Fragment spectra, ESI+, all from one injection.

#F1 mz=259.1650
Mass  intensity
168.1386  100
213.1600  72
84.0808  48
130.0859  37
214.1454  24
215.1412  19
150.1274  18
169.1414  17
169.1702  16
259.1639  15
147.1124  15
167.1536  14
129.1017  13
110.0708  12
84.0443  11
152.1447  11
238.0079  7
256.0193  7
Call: Mass differences fit CH2O2 to 213.1600. Likely formula C12H22N2O4 ([M+H]+, ion C12H23N2O4+). Confidence 0.90. It comes off at 0.3 min.

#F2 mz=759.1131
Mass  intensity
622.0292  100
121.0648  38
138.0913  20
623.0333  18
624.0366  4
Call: Low-mass fragments fit 138.0913 C8H12NO+, 121.0648 C8H9O+. It comes off at 0.4 min.

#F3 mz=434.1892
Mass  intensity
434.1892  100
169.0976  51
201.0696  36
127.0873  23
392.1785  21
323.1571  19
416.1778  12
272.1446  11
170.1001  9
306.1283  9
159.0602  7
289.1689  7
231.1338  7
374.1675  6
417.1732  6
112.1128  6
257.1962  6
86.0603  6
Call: Mass differences fit C2H2O to 392.1785, C2H4O2 to 374.1675. Likely formula C17H31N5O4S2 ([M+H]+, ion C17H32N5O4S2+). Class: Carboxylic acids and derivatives. Confidence 0.83. It comes off at 0.4 min.

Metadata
Organism: Acinonyx jubatus
Instrument: maXis
This injection: method: C18 positive ESI maXis; time: Day 19; health: unhealthy; material: feces
Study: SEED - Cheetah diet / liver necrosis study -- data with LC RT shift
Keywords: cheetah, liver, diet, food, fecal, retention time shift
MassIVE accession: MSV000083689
